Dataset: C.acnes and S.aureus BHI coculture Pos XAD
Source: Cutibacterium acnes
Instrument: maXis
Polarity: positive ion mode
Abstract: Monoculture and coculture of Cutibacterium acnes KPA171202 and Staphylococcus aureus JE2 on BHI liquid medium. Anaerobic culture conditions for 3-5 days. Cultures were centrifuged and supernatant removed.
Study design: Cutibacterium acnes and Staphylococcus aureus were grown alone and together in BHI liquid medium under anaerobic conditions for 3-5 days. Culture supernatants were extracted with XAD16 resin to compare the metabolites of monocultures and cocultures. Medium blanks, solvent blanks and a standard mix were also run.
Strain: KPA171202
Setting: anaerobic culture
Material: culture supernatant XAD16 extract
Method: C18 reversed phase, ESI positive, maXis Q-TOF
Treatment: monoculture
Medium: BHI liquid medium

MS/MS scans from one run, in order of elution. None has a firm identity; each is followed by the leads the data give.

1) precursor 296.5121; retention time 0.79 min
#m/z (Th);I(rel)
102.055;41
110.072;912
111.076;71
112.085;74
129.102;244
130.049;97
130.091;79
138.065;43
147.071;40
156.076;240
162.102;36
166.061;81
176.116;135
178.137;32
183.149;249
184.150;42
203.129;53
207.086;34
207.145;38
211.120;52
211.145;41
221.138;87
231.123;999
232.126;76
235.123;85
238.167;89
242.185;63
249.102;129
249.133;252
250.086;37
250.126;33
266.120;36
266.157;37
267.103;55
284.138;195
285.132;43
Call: Not annotated.

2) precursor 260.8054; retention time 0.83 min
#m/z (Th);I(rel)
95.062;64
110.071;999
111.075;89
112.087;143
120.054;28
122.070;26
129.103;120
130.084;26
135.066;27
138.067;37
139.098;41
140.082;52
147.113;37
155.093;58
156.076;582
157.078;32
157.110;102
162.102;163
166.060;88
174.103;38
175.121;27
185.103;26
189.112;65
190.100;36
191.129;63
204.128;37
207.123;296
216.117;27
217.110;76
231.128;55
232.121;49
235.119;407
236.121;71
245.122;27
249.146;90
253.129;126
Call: Unknown.

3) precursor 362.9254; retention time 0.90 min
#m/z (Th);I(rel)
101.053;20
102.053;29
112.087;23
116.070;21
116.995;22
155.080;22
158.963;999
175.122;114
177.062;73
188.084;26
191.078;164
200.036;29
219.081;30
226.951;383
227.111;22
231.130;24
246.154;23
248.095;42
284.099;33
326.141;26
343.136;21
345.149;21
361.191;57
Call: Likely salt cluster ion: C5HO6F6Na4+. Estimated probability 0.96.

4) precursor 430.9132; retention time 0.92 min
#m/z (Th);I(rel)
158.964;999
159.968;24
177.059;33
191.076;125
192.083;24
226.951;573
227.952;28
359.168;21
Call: Likely salt cluster ion: C6O6F9Na4+. Estimated probability 0.95.

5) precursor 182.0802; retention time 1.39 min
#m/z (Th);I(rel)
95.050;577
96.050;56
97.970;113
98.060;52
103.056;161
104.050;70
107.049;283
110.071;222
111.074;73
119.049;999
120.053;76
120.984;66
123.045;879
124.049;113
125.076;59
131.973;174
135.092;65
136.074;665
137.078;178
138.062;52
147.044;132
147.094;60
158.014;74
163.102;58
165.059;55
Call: Precursor loses H2O + NH3 to 147.044, C2H5NO2 to 107.049. Small ions: 110.071 C5H8N3+, 107.049 C7H7O+. Commonly read as 110.071 (histidine immonium), though other structures fit.

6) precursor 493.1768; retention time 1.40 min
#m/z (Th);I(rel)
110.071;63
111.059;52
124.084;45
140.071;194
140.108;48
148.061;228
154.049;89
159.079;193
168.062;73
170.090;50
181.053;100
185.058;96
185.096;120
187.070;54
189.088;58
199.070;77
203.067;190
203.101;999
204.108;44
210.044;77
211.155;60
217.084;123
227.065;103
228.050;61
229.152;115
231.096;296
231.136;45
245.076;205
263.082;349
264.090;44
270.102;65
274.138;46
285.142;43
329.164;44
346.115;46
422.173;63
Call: C18H29N4O12+; most likely C18H28N4O12 as [M+H]+. No structure assigned. This scan alone may not settle the call. Estimated probability 0.84.
Possible structures for C18H28N4O12 [M+H]+ (probability): CC(O)C(N)C(=O)NC(CCC(=O)O)C(=O)NC(CC(=O)O)C(=O)NC(CCC(=O)O)C(=O)O (in silico) (10%); not listed (90%)

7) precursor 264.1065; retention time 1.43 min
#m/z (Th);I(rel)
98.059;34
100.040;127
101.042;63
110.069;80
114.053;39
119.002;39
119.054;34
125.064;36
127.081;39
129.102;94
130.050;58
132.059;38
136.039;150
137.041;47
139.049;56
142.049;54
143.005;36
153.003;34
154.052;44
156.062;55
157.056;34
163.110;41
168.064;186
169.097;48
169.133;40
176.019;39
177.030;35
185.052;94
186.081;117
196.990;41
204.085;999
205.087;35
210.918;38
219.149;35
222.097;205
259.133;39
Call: C10H18NO7+; most likely C10H17NO7 as [M+H]+. No structure assigned. This scan alone may not settle the call. Estimated probability 0.81.

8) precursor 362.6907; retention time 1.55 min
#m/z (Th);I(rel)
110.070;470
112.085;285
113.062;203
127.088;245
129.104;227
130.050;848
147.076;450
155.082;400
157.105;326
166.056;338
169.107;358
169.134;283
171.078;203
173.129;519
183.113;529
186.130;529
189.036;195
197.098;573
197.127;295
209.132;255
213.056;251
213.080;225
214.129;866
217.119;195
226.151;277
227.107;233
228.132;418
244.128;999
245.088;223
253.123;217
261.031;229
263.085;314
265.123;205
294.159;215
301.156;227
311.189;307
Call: Small ions: 147.076 C5H11N2O3+, 130.050 C5H8NO3+.

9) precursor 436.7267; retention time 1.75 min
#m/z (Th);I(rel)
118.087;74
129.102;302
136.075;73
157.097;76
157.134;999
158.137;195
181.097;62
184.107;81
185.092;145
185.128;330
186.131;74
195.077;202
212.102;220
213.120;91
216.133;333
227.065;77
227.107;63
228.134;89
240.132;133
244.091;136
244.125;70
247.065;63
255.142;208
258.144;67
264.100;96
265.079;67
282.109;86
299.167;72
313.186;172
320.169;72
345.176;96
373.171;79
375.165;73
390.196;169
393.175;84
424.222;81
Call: Small ions: 136.075 C8H10NO+, 129.102 C6H13N2O+.

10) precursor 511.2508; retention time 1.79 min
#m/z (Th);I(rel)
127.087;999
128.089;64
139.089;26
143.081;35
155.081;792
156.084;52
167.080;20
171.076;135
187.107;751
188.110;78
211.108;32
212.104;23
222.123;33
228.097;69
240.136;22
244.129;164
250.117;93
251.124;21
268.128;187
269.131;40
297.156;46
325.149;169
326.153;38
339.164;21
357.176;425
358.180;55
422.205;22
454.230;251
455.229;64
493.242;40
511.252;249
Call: Tentatively CC(NC(=O)C1CCCN1C(=O)CNC(=O)C1CC(O)CN1C(=O)C1CCCN1C(=O)CN)C(=O)O or a related isomer (C22H34N6O8, [M+H]+). Class: Polypeptides. Estimated probability 0.57.
Possible structures for C22H34N6O8 [M+H]+ (probability): CC(NC(=O)C1CCCN1C(=O)CNC(=O)C1CC(O)CN1C(=O)C1CCCN1C(=O)CN)C(=O)O (57%); not listed (43%)

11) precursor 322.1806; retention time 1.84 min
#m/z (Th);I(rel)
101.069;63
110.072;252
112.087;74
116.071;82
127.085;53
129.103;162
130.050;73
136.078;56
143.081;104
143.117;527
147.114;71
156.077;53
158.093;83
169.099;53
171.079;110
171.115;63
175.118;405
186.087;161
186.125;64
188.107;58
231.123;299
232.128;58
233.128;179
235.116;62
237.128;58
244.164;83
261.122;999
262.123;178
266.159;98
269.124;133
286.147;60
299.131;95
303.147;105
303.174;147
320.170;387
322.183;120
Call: Small ions: 143.117 C7H15N2O+, 143.081 C6H11N2O2+, 130.050 C5H8NO3+, 116.071 C5H10NO2+.

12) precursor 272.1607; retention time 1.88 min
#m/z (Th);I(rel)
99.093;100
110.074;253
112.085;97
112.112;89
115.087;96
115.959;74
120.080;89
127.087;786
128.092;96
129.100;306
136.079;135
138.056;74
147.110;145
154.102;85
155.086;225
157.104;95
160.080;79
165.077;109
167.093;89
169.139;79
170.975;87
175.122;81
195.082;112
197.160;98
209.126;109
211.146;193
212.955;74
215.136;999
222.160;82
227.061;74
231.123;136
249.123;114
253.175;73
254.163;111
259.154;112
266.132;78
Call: The ion is C12H22N3O4+. This scan alone may not settle the call. Some main peaks are unassigned, so the spectrum may be mixed.

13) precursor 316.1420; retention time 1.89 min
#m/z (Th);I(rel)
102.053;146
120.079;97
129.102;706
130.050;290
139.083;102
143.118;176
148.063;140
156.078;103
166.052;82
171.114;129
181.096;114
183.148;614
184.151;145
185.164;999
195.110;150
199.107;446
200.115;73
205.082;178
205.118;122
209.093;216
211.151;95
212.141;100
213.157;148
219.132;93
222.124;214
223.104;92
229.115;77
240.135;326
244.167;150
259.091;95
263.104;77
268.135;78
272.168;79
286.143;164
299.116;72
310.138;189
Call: Candidate ion formulas, none certain: C13H23N3O4P+ 0.19. Small ions: 130.050 C5H8NO3+, 129.102 C6H13N2O+.

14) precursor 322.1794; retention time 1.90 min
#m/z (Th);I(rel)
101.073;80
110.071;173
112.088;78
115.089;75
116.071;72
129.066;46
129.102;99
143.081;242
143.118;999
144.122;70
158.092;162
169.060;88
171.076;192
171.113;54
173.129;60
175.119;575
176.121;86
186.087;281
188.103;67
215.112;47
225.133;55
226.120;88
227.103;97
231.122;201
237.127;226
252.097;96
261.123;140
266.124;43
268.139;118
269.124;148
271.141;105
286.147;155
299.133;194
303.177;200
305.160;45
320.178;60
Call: Small ions: 158.092 C6H12N3O2+, 143.118 C7H15N2O+, 143.081 C6H11N2O2+, 129.102 C6H13N2O+, 110.071 C5H8N3+. Commonly read as 110.071 (histidine immonium), though other structures fit.

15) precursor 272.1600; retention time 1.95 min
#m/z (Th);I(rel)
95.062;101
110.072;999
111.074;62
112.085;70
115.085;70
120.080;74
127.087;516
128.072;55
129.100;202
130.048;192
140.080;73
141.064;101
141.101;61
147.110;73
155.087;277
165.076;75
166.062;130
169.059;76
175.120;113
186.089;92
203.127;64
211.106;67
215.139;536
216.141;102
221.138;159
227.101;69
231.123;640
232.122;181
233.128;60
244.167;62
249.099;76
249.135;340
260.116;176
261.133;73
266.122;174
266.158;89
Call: C12H22N3O4+; most likely C12H21N3O4 as [M+H]+. No structure assigned.

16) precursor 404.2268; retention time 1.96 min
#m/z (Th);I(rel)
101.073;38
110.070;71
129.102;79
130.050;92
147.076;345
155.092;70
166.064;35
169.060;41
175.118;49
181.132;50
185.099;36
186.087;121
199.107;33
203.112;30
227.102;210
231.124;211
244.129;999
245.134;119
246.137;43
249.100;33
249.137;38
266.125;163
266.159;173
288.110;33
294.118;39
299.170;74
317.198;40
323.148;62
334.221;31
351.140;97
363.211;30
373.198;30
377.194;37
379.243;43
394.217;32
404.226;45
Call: Small ions: 155.092 C6H11N4O+, 147.076 C5H11N2O3+, 130.050 C5H8NO3+, 129.102 C6H13N2O+.
